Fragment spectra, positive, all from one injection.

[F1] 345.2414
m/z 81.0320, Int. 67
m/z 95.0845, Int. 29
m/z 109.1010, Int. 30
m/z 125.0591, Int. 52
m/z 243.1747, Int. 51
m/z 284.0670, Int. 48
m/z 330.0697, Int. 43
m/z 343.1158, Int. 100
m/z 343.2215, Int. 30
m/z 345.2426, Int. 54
Best ion formula, uncertain: C20H34NaO3+. A better scan would help confirm this. Retention time: 353 s.

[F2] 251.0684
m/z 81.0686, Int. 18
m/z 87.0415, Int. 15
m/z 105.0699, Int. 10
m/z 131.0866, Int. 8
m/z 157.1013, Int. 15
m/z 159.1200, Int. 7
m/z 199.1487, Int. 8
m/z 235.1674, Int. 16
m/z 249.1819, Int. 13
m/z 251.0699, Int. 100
Small ions: 105.0699 C8H9+. No confident formula. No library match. Retention time: 355 s.

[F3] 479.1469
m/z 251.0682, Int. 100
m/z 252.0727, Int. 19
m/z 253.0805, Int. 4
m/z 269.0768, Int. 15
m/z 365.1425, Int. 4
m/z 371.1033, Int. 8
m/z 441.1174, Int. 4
Best ion formula, uncertain: C28H24NaO6+. A better scan would help confirm this. (p = 0.90). Retention time: 355 s.
Fragment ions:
  371.1033 C25H16NaO2+
  251.0682 C14H12NaO3+

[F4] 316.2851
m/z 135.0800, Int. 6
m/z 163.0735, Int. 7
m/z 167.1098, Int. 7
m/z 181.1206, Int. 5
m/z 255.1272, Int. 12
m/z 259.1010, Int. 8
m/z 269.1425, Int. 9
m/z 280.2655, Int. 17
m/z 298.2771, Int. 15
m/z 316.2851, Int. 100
Best ion formula, uncertain: C18H38NO3+. Retention time: 357 s.

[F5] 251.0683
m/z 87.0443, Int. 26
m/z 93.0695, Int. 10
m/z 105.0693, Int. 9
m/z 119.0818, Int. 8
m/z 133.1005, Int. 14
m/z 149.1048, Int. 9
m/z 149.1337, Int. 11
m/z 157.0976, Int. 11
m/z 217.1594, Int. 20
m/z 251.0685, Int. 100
Ion formula C14H12NaO3+; adduct and structure open. Another ion of the same compound would help confirm this. Retention time: 357 s.

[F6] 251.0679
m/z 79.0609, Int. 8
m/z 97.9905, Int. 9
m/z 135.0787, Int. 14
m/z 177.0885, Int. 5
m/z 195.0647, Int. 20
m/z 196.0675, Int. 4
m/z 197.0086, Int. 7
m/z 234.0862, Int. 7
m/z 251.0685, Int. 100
Best ion formula, uncertain: C14H12NaO3+. Possibly formed in the source. Retention time: 365 s.

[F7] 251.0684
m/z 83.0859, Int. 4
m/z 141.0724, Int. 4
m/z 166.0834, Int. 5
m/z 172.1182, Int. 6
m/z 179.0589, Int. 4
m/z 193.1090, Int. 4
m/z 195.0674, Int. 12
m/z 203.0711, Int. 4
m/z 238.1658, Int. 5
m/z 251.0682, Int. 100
Ion formula C14H12NaO3+; adduct and structure open. Another ion of the same compound would help confirm this. Retention time: 365 s.

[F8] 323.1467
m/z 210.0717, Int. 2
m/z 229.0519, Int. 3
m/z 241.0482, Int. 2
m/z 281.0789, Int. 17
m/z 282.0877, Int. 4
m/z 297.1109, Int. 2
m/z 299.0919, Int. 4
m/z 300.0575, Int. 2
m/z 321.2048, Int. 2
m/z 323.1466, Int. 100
Best ion formula, uncertain: C15H24NaO6+. Possibly formed in the source. Retention time: 365 s.

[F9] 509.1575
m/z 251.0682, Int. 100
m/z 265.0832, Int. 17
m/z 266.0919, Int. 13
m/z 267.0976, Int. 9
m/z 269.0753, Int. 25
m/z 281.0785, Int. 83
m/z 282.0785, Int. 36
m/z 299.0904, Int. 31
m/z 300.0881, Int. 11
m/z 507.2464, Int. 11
Reads as metal adduct ion. (p = 0.57). Retention time: 366 s.

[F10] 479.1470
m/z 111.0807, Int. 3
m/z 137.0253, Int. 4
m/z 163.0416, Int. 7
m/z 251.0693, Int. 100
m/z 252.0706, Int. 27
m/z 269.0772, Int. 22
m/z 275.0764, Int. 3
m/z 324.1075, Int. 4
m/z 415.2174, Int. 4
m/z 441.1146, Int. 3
Best ion formula, uncertain: C28H24NaO6+. Another ion of the same compound would help confirm this. Retention time: 366 s.

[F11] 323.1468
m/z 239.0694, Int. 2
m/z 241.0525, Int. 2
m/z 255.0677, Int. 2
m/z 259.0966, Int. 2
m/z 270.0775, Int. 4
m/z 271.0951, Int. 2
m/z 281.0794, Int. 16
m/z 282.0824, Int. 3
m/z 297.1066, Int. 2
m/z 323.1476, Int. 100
Best ion formula, uncertain: C15H24NaO6+. Possibly formed in the source. Retention time: 366 s.

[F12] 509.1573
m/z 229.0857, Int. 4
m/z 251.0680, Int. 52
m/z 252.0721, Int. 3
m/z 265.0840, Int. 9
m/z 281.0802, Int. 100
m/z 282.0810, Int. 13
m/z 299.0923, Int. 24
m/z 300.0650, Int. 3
Ion C29H26NaO7+, likely [M+Na]+ of C29H26O7; structure open. A better scan would help confirm this. (p = 0.86). Retention time: 367 s.
Fragment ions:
  299.0923 C17H15O5+
  281.0802 C17H13O4+
  265.0840 C15H14NaO3+
  251.0680 C14H12NaO3+
  229.0857 C14H13O3+

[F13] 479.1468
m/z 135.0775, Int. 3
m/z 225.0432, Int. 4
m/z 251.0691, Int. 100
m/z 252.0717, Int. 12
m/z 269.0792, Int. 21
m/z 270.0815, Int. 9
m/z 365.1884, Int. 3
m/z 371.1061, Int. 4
Ion formula C28H24NaO6+; adduct and structure open. Retention time: 367 s.

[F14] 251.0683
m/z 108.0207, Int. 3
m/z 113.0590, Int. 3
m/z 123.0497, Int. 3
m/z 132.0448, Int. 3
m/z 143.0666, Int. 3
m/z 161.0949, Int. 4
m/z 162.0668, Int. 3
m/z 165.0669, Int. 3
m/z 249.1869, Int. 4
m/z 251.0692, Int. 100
Ion formula C14H12NaO3+; adduct and structure open. Another ion of the same compound would help confirm this. Retention time: 367 s.

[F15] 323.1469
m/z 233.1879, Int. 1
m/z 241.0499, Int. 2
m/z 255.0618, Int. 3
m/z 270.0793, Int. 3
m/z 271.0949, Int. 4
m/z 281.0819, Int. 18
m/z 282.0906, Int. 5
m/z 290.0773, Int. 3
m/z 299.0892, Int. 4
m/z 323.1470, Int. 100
Best ion formula, uncertain: C15H24NaO6+. Possibly formed in the source. Retention time: 367 s.

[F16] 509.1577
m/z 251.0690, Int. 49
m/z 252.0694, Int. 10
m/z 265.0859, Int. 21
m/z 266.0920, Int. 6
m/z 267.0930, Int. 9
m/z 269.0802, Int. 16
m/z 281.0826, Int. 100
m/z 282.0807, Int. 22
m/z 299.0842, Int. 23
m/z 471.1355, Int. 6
Reads as metal adduct ion. (p = 0.57). Retention time: 368 s.

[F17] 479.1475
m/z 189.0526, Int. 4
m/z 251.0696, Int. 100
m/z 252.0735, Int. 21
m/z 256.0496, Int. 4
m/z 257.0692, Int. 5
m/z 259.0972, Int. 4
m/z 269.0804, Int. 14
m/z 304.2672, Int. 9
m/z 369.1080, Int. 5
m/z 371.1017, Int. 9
Ion formula C28H24NaO6+; adduct and structure open. A better scan would help confirm this. (p = 0.97). Retention time: 368 s.
Fragment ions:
  269.0804 C16H13O4+
  259.0972 C15H15O4+
  251.0696 C16H11O3+
  189.0526 C9H10NaO3+

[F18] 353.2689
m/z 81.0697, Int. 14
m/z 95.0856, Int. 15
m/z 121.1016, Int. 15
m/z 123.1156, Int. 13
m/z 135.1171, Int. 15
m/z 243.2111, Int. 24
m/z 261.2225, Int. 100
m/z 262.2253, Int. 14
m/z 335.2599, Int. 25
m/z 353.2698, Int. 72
Ion formula C21H37O4+; adduct and structure open. Retention time: 370 s.

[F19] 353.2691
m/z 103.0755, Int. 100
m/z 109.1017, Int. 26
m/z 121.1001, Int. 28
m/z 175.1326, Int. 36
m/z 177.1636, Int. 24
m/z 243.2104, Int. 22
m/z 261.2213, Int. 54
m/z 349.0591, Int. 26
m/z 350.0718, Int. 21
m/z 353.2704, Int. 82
Best ion formula, uncertain: C21H37O4+. Retention time: 373 s.

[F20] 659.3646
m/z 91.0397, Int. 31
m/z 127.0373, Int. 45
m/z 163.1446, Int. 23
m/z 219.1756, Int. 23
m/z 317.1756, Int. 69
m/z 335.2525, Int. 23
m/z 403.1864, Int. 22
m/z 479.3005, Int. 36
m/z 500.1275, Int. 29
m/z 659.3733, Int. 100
Mass differences fit C6H12O6 to 479.3005. Small ions: 163.1446 C7H19N2O2+. No confident formula. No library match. Retention time: 373 s.

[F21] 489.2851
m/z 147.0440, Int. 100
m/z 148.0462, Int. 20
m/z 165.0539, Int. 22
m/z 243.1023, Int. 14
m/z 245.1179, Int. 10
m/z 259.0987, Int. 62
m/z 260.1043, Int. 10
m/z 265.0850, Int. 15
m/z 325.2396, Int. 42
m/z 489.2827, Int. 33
Best ion formula, uncertain: C28H41O7+. A better scan would help confirm this. Retention time: 374 s.

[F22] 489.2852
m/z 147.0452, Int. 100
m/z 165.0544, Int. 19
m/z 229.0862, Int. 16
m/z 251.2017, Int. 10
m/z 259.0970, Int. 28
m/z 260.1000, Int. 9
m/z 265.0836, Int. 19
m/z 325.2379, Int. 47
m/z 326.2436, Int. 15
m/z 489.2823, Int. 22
Best ion formula, uncertain: C28H41O7+. A better scan would help confirm this. Retention time: 375 s.

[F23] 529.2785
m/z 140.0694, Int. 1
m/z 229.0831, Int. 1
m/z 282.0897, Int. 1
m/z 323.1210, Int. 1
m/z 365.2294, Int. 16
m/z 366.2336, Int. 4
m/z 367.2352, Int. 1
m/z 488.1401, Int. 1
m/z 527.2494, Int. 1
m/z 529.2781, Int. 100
Best ion formula, uncertain: C28H42NaO8+. A better scan would help confirm this. (p = 0.79). Retention time: 376 s.
Ranked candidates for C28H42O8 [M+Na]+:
  C=C1CC2OC3C4C(CC(C)C(OC(=O)CCC)C24)C(C)COC3(C)C(OC(C)=O)CC1OC(C)=O 0.14
  klyxumollin A, C=C1C(OC(C)=O)C(OC(C)=O)C(C(C)C)C2C1C1CC(C)C(=O)CCC(C)(OC(=O)CCC)C2O1 0.06
  something else 0.80
Fragment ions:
  529.2781 precursor
  365.2294 C19H34NaO5+
  229.0831 C12H14NaO3+

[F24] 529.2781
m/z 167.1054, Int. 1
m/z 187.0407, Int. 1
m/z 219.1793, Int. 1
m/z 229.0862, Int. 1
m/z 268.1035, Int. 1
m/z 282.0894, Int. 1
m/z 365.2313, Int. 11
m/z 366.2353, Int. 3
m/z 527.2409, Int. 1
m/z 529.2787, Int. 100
Best ion formula, uncertain: C28H42NaO8+. A better scan would help confirm this. (p = 0.80). Retention time: 377 s.
Ranked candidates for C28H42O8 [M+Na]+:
  C=C1CC2OC3C4C(CC(C)C(OC(=O)CCC)C24)C(C)COC3(C)C(OC(C)=O)CC1OC(C)=O 0.14
  klyxumollin A, C=C1C(OC(C)=O)C(OC(C)=O)C(C(C)C)C2C1C1CC(C)C(=O)CCC(C)(OC(=O)CCC)C2O1 0.06
  something else 0.80
Fragment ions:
  529.2787 precursor
  365.2313 C21H33O5+
  229.0862 C14H13O3+

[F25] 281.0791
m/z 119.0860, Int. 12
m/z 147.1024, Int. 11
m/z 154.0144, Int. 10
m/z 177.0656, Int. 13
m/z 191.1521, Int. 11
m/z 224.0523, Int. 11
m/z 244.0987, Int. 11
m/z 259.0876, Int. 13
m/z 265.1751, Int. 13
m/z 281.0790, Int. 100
Best ion formula, uncertain: C15H14NaO4+. A better scan would help confirm this. Retention time: 377 s.

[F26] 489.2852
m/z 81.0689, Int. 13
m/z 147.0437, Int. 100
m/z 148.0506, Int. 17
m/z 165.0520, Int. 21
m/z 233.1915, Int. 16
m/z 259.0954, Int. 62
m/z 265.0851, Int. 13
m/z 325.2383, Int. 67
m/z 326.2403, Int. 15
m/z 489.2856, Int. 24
Best ion formula, uncertain: C28H41O7+. (p = 0.58). Retention time: 378 s.
Fragment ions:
  489.2856 precursor
  325.2383 C19H33O4+
  265.0851 C17H13O3+
  147.0437 C9H7O2+
  81.0689 C6H9+

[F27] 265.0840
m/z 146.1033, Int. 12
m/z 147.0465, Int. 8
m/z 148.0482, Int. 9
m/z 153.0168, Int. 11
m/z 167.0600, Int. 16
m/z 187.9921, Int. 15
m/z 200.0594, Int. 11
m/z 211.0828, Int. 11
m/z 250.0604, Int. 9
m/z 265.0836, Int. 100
Ion formula C15H14NaO3+; adduct and structure open. Another ion of the same compound would help confirm this. Retention time: 378 s.

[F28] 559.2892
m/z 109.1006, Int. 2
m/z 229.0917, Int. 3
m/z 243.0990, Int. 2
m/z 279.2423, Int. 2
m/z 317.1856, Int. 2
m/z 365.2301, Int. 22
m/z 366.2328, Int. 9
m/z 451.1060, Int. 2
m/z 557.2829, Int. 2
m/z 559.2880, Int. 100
Best ion formula, uncertain: C29H44NaO9+. A better scan would help confirm this. (p = 0.78). Retention time: 378 s.
Ranked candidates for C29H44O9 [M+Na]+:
  CCC(C)C(=O)OC1CCC2(CO2)C2(COC(C)=O)C(OC(C)=O)CC(C)C(C)(C3CC4CCOC4O3)C12 0.10
  Ajubractin C, CCC(C)C(=O)OC1CCC2C(C)(C3CC4CCOC4O3)C(C)CC(OC(C)=O)C2(COC(C)=O)C12CO2 0.07
  something else 0.83
Fragment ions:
  365.2301 C19H34NaO5+
  243.0990 C13H16NaO3+
  229.0917 C7H17O8+
  109.1006 C8H13+

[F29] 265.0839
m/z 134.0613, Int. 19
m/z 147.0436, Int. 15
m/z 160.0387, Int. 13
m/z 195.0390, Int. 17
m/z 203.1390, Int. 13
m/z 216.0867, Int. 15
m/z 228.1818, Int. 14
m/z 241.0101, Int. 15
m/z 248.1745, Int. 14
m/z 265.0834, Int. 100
Ion formula C15H14NaO3+; adduct and structure open. Another ion of the same compound would help confirm this. Some main peaks are unassigned, so the spectrum may be mixed. Retention time: 379 s.

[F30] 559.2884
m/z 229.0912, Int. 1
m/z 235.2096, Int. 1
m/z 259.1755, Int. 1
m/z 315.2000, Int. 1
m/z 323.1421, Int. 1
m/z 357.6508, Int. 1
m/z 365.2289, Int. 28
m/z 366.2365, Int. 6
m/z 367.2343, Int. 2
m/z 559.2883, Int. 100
Best ion formula, uncertain: C29H44NaO9+. A better scan would help confirm this. (p = 0.79). Retention time: 381 s.
Ranked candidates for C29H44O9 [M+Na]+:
  CCC(C)C(=O)OC1CCC2(CO2)C2(COC(C)=O)C(OC(C)=O)CC(C)C(C)(C3CC4CCOC4O3)C12 0.10
  Ajubractin C, CCC(C)C(=O)OC1CCC2C(C)(C3CC4CCOC4O3)C(C)CC(OC(C)=O)C2(COC(C)=O)C12CO2 0.07
  something else 0.83
Fragment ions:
  559.2883 precursor
  365.2289 C19H34NaO5+

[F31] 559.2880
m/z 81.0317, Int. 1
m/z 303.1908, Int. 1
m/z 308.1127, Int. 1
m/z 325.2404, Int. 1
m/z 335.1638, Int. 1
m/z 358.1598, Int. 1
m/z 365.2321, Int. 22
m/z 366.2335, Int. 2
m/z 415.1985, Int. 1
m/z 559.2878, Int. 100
Best ion formula, uncertain: C29H44NaO9+. A better scan would help confirm this. (p = 0.79). Retention time: 382 s.
Ranked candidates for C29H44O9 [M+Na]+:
  CCC(C)C(=O)OC1CCC2(CO2)C2(COC(C)=O)C(OC(C)=O)CC(C)C(C)(C3CC4CCOC4O3)C12 0.10
  Ajubractin C, CCC(C)C(=O)OC1CCC2C(C)(C3CC4CCOC4O3)C(C)CC(OC(C)=O)C2(COC(C)=O)C12CO2 0.07
  something else 0.83
Fragment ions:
  365.2321 C21H33O5+

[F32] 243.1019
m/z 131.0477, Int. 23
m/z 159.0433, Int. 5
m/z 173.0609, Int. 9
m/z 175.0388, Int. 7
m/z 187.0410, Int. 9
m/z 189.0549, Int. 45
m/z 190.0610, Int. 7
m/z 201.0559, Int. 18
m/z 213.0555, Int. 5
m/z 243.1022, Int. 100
Ion formula C15H15O3+; adduct and structure open. A better scan would help confirm this. Retention time: 383 s.

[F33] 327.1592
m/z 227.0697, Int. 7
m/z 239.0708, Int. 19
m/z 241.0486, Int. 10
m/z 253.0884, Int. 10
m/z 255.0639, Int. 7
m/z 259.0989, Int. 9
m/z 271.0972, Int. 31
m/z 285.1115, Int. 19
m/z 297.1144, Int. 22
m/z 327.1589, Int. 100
Ion C20H23O4+, likely [M+H]+ of C20H22O4; structure open. A better scan would help confirm this. (p = 0.84). Retention time: 383 s.
Ranked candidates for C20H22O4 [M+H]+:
  Dentatin, C=CC(C)(C)c1c2c(c(OC)c3ccc(=O)oc13)C=CC(C)(C)O2 0.30
  C=CCc1cc(OC)c(O)c(-c2cc(CC=C)c(O)c(OC)c2)c1 0.09
  C=CCc1cc(O)c(O)c(-c2cc(CC=C)cc(OC)c2OC)c1 0.07
  something else 0.54
Fragment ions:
  327.1589 precursor
  285.1115 C17H17O4+ (loss of C3H6)
  271.0972 C16H15O4+ (loss of C4H8)
  241.0486 C14H9O4+ (loss of C6H14)
  239.0708 C15H11O3+ (loss of C5H12O)
  227.0697 C14H11O3+

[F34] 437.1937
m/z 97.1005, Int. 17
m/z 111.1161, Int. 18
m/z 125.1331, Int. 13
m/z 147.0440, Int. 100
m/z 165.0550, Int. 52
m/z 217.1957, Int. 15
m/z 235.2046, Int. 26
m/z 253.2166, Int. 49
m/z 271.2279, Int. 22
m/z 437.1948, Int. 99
Best ion formula, uncertain: C24H30NaO6+. A better scan would help confirm this. (p = 0.81). Retention time: 383 s.
Fragment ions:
  437.1948 precursor
  217.1957 C16H25+
  165.0550 C9H9O3+
  147.0440 C9H7O2+
  125.1331 C9H17+
  111.1161 C8H15+
  97.1005 C7H13+

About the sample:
Species: Citrus sinensis
Instrument: maXis 4G
Preparation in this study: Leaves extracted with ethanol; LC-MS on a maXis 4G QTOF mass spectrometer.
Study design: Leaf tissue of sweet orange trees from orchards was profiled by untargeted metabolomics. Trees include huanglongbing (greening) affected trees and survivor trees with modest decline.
Extract: ethanol
Method: maXis 4G LC-MS
Material: leaf
Title: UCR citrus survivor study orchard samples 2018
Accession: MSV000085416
